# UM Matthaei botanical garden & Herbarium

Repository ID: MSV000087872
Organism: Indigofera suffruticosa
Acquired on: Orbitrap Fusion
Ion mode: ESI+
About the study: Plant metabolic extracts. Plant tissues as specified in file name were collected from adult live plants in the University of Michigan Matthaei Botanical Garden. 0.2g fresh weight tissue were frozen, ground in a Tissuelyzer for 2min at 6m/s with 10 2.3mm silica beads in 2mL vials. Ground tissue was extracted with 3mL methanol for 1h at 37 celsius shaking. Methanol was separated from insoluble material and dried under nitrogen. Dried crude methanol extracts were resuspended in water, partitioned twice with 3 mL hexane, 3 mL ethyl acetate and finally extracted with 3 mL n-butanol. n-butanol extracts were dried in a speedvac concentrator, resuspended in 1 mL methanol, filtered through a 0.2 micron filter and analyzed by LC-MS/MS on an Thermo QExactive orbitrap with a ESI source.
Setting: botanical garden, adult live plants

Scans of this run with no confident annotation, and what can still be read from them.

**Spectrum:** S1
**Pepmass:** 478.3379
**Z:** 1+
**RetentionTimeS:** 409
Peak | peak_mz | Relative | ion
1 | 60.045 | 238 | C2H6NO+
2 | 85.029 | 32 | 
3 | 95.086 | 28 | 
4 | 104.071 | 27 | 
5 | 206.103 | 43 | C8H16NO5+
6 | 224.113 | 52 | C8H18NO6+
7 | 280.264 | 98 | C18H34NO+
8 | 298.275 | 151 | C18H36NO2+
9 | 316.284 | 999 | C18H38NO3+
10 | 337.065 | 54 | 
11 | 337.102 | 52 | 
12 | 358.294 | 69 | C20H40NO4+
13 | 460.322 | 62 | 
14 | 478.334 | 453 | C24H48NO8+ precursor
END
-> Tentatively the lipid HexCer 18:0;O2 (C24H47NO8, [M+H]+).

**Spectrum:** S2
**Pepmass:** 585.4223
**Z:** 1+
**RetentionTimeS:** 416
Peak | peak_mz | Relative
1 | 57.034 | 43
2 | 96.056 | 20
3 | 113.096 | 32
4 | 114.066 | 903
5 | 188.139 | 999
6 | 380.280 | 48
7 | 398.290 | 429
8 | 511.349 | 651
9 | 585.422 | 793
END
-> Ranked ion formulas (unconfirmed): C30H57N4O7+ (93% of fragment height).

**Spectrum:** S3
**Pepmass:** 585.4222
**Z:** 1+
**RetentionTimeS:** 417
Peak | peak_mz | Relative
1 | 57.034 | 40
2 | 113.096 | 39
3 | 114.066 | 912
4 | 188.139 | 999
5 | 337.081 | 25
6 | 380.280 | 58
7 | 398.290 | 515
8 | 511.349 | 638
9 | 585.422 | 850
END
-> Ranked ion formulas (unconfirmed): C30H57N4O7+ (82% of fragment height).

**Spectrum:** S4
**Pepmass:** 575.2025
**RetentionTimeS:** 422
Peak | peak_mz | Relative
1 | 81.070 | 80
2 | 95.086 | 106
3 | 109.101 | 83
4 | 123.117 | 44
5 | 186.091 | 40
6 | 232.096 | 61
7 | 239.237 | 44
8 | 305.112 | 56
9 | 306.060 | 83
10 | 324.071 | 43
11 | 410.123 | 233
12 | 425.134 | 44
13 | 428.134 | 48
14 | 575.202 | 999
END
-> Small ions: 123.117 C9H15+, 109.101 C8H13+, 95.086 C7H11+, 81.070 C6H9+. Ranked ion formulas (unconfirmed): C31H31N2O9+ (100% of fragment height).

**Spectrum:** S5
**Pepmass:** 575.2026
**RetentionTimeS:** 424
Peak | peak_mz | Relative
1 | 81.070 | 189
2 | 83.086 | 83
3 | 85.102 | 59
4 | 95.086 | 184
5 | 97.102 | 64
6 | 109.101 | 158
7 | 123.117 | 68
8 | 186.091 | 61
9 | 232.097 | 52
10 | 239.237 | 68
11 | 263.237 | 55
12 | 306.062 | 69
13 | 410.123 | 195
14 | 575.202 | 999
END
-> Small ions: 123.117 C9H15+, 109.101 C8H13+, 97.102 C7H13+, 95.086 C7H11+, 85.102 C6H13+, 83.086 C6H11+, 81.070 C6H9+. Ranked ion formulas (unconfirmed): C31H31N2O9+ (96% of fragment height).

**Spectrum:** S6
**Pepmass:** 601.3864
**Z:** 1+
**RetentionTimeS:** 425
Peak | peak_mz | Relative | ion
1 | 70.066 | 160 | C4H8N+
2 | 81.070 | 138 | C6H9+
3 | 86.061 | 999 | C4H8NO+
4 | 95.086 | 149 | C7H11+
5 | 308.164 | 236 | C20H22NO2+
6 | 326.175 | 308 | C20H24NO3+
7 | 341.305 | 327 | C21H41O3+
8 | 344.185 | 166 | C20H26NO4+
9 | 375.208 | 97 | 
10 | 393.218 | 94 | 
11 | 411.227 | 231 | C24H31N2O4+
12 | 429.238 | 165 | C24H33N2O5+
13 | 527.310 | 113 | C30H43N2O6+ loss of C4H10O
14 | 601.385 | 221 | C34H53N2O7+ precursor
END
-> Tentative composition C34H53N2O7+.

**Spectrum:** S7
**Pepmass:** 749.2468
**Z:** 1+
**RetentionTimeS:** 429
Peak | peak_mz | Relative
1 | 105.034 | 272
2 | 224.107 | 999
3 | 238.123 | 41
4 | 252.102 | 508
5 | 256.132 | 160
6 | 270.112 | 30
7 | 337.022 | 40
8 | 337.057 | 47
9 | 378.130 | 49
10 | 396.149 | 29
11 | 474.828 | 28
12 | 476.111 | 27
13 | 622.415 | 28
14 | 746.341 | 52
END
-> Ranked ion formulas (unconfirmed): C27H45N2O22+ (84% of fragment height).

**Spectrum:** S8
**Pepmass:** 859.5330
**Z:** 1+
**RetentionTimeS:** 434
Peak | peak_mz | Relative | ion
1 | 67.055 | 72 | C5H7+
2 | 69.071 | 50 | C5H9+
3 | 81.070 | 140 | C6H9+
4 | 93.070 | 61 | C7H9+
5 | 95.086 | 126 | C7H11+
6 | 109.102 | 79 | C8H13+
7 | 121.101 | 77 | C9H13+
8 | 123.117 | 60 | C9H15+
9 | 263.238 | 80 | C18H31O+
10 | 319.262 | 41 | C21H35O2+
11 | 337.064 | 40 | 
12 | 337.274 | 72 | C21H37O3+
13 | 599.503 | 999 | C39H67O4+
14 | 746.423 | 56 | 
END
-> Tentatively the lipid PI 36:4 (C45H79O13P, [M+H]+).
